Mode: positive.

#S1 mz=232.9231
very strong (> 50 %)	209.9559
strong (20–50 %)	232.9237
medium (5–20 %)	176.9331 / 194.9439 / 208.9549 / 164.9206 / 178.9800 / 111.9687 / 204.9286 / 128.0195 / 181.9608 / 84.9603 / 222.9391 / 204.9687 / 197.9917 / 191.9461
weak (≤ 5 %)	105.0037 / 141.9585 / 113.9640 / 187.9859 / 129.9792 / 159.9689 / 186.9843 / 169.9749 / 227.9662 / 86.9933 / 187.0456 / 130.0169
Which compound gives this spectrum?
Reads as inorganic or metal-containing ion. tR 34 s.

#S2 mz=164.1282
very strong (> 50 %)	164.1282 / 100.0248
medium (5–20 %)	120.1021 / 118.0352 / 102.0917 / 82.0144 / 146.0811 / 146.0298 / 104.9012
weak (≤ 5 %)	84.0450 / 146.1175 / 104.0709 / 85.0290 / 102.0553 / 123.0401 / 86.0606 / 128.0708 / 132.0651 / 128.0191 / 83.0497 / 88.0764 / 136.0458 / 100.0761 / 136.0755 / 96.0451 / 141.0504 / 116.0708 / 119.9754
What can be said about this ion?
Tentative composition C7H18NO3+. tR 39 s.

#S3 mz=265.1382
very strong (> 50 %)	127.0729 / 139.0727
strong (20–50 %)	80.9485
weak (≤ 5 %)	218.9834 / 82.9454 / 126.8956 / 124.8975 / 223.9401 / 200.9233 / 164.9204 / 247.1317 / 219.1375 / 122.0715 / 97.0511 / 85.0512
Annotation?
C7H13N12+; most likely C7H12N12 as [M+H]+. No structure assigned. tR 42 s.
Structure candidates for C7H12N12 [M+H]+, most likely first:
  Nc1nc(N)nc(NCNc2nc(N)nc(N)n2)n1 (55%)
  other (45%)

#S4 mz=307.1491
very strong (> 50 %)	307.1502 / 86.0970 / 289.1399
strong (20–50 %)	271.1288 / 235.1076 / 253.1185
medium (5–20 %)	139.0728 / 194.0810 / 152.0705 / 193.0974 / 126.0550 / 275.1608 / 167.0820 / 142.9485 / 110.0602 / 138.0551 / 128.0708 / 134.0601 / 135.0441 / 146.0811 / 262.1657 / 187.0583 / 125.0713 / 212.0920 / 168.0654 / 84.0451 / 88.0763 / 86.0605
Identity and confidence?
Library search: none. Formula candidates: C12H23N2O7+ 0.87. The first would be C12H22N2O7 as [M+H]+. If C12H23N2O7+: main product ions: 289.1399 C12H21N2O6+, 271.1288 C12H19N2O5+, 253.1185 C12H17N2O4+, 235.1076 C12H15N2O3+, 212.0920 C10H14NO4+, 194.0810 C10H12NO3+, 193.0974 C10H13N2O2+, 168.0654 C8H10NO3+, 167.0820 C8H11N2O2+, 152.0705 C8H10NO2+, 146.0811 C6H12NO3+, 138.0551 C7H8NO2+, 135.0441 C8H7O2+, 134.0601 C8H8NO+, 128.0708 C6H10NO2+, 126.0550 C6H8NO2+, 125.0713 C6H9N2O+, 110.0602 C6H8NO+, 88.0763 C4H10NO+, 86.0970 C5H12N+, 86.0605 C4H8NO+, 84.0451 C4H6NO+. Losses from the precursor: H2O to 289.1399, 2 H2O to 271.1288, 3 H2O to 253.1185. tR 49 s.

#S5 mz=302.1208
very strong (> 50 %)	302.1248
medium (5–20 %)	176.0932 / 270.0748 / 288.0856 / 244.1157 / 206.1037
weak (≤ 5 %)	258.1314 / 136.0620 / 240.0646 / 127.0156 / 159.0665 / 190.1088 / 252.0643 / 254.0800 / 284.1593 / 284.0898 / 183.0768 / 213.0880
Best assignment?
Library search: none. No confident formula. Losses from the precursor: CO2 to 258.1314. Fragments with one fitting formula: 159.0665 C8H7N4+, 136.0620 C5H6N5+. Possible markers: 136.0620 (protonated adenine). tR 88 s.

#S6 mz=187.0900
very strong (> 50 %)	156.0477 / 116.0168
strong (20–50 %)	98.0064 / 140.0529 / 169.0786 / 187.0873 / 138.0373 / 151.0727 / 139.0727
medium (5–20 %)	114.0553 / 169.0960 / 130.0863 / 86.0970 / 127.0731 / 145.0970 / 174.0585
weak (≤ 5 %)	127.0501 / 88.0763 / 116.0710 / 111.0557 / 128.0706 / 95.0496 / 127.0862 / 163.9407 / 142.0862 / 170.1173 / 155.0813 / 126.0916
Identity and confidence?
C8H15N2OS+; most likely C8H14N2OS as [M+H]+. No structure assigned. tR 92 s.
Assigned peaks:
  156.0477 C7H10NOS+ (CH5N lost)
  140.0529 C7H10NS+ (CH5NO lost)
  138.0373 C7H8NS+ (CH7NO lost)
  116.0168 C4H6NOS+ (C4H9N lost)
  98.0064 C4H4NS+ (C4H11NO lost)
  88.0763 C4H10NO+ (C4H5NS lost)
  86.0970 C5H12N+

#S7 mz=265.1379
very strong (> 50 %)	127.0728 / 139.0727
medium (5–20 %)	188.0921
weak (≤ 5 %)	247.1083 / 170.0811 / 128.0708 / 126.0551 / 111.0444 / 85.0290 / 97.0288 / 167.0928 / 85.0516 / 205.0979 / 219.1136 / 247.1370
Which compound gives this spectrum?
Tentatively Nc1nc(N)nc(NCNc2nc(N)nc(N)n2)n1 or a related isomer (C7H12N12, [M+H]+). tR 99 s.
Structure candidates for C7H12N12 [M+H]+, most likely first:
  Nc1nc(N)nc(NCNc2nc(N)nc(N)n2)n1 (42%)
  other (58%)

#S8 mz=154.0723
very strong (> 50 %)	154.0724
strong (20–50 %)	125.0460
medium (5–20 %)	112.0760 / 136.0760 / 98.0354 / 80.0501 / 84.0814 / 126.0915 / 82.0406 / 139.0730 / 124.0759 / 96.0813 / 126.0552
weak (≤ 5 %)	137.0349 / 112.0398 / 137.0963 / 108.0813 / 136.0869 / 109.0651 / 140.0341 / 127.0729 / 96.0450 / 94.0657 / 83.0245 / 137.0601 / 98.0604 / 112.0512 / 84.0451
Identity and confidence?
Tentative composition C5H8N5O+. Possibly formed in the source. tR 104 s.

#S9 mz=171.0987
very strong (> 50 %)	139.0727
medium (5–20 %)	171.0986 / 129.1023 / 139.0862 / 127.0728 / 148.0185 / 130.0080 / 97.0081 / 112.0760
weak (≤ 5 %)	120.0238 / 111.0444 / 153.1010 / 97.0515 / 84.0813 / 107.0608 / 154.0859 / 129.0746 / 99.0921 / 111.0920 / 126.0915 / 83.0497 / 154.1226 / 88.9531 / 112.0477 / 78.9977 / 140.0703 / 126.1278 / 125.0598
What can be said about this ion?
C5H11N6O+; most likely C5H10N6O as [M+H]+. No structure assigned. The call may need more than this one scan. tR 114 s.
Structure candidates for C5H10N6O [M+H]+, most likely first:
  2-N-(methoxymethyl)-1,3,5-triazine-2,4,6-triamine, COCNc1nc(N)nc(N)n1 (33%)
  other (67%)

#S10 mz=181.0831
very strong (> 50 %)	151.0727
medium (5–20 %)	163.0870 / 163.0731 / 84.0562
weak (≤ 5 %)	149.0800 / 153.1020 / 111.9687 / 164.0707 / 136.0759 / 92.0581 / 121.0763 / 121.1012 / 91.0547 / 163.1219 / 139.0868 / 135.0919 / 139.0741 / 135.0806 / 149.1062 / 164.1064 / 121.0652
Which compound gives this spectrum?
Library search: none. Formula candidates: C6H9N6O+ 0.79. The first would be C6H8N6O as [M+H]+. If C6H9N6O+: main product ions: 163.0731 C6H7N6+, 84.0562 C3H6N3+. Losses from the precursor: CH2O to 151.0727. tR 127 s.

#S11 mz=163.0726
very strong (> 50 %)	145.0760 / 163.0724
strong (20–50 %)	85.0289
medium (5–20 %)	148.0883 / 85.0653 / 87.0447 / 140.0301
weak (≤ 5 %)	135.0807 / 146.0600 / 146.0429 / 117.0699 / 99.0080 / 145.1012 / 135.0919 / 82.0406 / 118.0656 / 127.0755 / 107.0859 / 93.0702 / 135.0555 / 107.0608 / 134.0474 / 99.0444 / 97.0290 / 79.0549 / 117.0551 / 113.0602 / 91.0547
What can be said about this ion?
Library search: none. No confident formula. Fragments with one fitting formula: 87.0447 C4H7O2+, 85.0653 C5H9O+, 85.0289 C4H5O2+. tR 128 s.

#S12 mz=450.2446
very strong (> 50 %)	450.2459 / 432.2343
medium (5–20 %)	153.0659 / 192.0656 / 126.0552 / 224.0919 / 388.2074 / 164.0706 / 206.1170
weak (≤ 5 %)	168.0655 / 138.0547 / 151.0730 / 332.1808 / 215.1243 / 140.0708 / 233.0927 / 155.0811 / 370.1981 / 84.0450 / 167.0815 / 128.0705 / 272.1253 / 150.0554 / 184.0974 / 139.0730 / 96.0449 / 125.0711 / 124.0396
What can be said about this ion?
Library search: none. No confident formula. Losses from the precursor: H2O to 432.2343. Fragments with one fitting formula: 168.0655 C8H10NO3+, 167.0815 C8H11N2O2+, 153.0659 C7H9N2O2+, 140.0708 C7H10NO2+, 138.0547 C7H8NO2+, 128.0705 C6H10NO2+, 126.0552 C6H8NO2+. tR 130 s.

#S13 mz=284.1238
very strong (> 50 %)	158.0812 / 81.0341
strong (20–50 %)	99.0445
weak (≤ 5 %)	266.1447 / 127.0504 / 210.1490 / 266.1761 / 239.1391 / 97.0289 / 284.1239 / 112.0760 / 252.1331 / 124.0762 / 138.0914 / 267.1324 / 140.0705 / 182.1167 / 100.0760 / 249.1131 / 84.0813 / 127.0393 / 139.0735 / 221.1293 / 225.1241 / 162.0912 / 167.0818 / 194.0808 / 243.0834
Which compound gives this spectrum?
Tentative composition C12H18N3O5+. tR 136 s.
Structure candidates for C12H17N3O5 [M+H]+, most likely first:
  CC(=O)NC1CC(n2cc(C)c(=O)[nH]c2=O)OC1CO (4%)
  Cc1cn(C2CC3C(COC(C)N3O)O2)c(=O)[nH]c1=O (4%)
  CC(=O)NCC1OC(n2cc(C)c(=O)[nH]c2=O)CC1O (3%)
  other (89%)
Assigned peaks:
  284.1239 C12H18N3O5+ (precursor)
  158.0812 C7H12NO3+
  99.0445 C5H7O2+
  81.0341 C5H5O+

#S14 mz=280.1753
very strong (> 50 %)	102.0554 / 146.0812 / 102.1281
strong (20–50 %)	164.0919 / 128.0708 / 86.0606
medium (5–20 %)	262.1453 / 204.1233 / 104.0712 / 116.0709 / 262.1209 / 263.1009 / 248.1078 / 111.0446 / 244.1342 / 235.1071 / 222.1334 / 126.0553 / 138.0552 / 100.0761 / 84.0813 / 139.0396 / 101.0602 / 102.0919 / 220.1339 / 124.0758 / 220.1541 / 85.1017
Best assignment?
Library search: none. Formula candidates: C12H26NO6+ 0.81. If C12H26NO6+: fragment formulas: 222.1334 C9H20NO5+, 220.1541 C10H22NO4+, 204.1233 C9H18NO4+, 164.0919 C6H14NO4+, 139.0396 C7H7O3+, 111.0446 C6H7O2+, 101.0602 C5H9O2+, 85.1017 C6H13+. tR 136 s.

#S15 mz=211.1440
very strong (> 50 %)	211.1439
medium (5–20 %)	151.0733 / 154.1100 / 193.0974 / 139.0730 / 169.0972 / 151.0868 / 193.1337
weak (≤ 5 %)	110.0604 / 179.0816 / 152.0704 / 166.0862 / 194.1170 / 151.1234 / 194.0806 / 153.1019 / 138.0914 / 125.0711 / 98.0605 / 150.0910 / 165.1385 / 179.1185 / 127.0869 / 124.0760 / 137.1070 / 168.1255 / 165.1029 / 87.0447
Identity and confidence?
Tentative composition C11H19N2O2+. tR 137 s.
Assigned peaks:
  211.1439 C11H19N2O2+ (precursor)
  194.1170 C11H16NO2+ (NH3 lost)
  193.1337 C11H17N2O+ (H2O lost)
  179.1185 C10H15N2O+ (CH4O lost)
  169.0972 C8H13N2O2+ (C3H6 lost)
  166.0862 C9H12NO2+ (C2H7N lost)
  165.1385 C10H17N2+ (CH2O2 lost)
  165.1029 C9H13N2O+ (C2H6O lost)
  153.1019 C8H13N2O+ (C3H6O lost)
  152.0704 C8H10NO2+ (C3H9N lost)
  151.1234 C9H15N2+ (C2H4O2 lost)
  151.0868 C8H11N2O+ (C3H8O lost)
  150.0910 C9H12NO+ (C2H7NO lost)
  138.0914 C8H12NO+ (C3H7NO lost)
  137.1070 C8H13N2+ (C3H6O2 lost)
  127.0869 C6H11N2O+ (C5H8O lost)
  125.0711 C6H9N2O+ (C5H10O lost)
  124.0760 C7H10NO+ (C4H9NO lost)
  110.0604 C6H8NO+
  98.0605 C5H8NO+
  87.0447 C4H7O2+

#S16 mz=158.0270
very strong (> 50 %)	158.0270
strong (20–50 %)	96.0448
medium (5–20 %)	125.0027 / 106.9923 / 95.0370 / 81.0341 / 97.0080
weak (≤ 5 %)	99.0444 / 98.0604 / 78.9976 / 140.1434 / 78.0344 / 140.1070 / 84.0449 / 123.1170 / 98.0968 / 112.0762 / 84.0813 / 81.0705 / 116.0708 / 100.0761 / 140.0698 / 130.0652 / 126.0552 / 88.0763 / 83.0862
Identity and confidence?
C6H8NO2S+; most likely C6H7NO2S as [M+H]+. No structure assigned. tR 140 s.
Structure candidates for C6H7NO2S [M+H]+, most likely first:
  2-methylsulfonylpyridine, CS(=O)(=O)c1ccccn1 (35%)
  other (65%)
Assigned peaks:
  158.0270 C6H8NO2S+ (precursor)
  99.0444 C5H7O2+ (CHNS lost)
  98.0604 C5H8NO+ (COS lost)
  96.0448 C5H6NO+ (CH2OS lost)
  95.0370 C5H5NO+•
  81.0341 C5H5O+ (CH3NOS lost)

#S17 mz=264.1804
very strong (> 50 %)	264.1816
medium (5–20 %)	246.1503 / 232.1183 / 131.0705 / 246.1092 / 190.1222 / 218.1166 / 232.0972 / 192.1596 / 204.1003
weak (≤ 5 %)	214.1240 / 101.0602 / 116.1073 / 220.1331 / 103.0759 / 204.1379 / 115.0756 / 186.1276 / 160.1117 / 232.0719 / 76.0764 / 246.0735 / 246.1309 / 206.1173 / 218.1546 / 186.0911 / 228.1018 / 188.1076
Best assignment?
Tentative composition C12H26NO5+. The call may need more than this one scan. tR 204 s.

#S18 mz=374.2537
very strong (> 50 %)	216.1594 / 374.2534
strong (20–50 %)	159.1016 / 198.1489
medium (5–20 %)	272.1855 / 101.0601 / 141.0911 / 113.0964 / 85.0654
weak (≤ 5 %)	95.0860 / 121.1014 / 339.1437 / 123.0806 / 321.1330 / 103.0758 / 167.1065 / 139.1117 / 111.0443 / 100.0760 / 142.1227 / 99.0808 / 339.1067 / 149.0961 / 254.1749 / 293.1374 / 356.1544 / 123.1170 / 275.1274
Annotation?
Tentative composition C19H36NO6+. tR 223 s.
Assigned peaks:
  374.2534 C19H36NO6+ (precursor)
  272.1855 C14H26NO4+
  216.1594 C11H22NO3+
  198.1489 C11H20NO2+
  159.1016 C8H15O3+
  141.0911 C8H13O2+
  113.0964 C7H13O+
  101.0601 C5H9O2+
  95.0860 C7H11+
  85.0654 C5H9O+

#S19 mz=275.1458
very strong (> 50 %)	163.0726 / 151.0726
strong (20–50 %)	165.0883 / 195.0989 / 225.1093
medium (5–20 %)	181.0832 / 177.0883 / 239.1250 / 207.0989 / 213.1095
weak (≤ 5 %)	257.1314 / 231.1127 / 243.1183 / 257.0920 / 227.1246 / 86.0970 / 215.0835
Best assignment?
Tentative composition C9H19N6O4+. tR 226 s.
Structure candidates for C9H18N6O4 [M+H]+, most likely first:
  COCN(CO)c1nc(N)nc(N(CO)COC)n1 (in silico) (9%)
  COCN(COC)c1nc(N)nc(N(CO)CO)n1 (7%)
  COCNc1nc(NCOC)nc(N(CO)CO)n1 (4%)
  other (80%)
Assigned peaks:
  239.1250 C9H15N6O2+ (2 H2O lost)
  225.1093 C8H13N6O2+ (CH6O2 lost)
  213.1095 C7H13N6O2+ (C2H6O2 lost)
  207.0989 C8H11N6O+ (CH8O3 lost)
  195.0989 C7H11N6O+ (C2H8O3 lost)
  181.0832 C6H9N6O+ (C3H10O3 lost)
  165.0883 C6H9N6+
  163.0726 C6H7N6+

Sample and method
Source given for the study: environmental samples
Instrument: Q Exactive
Preparation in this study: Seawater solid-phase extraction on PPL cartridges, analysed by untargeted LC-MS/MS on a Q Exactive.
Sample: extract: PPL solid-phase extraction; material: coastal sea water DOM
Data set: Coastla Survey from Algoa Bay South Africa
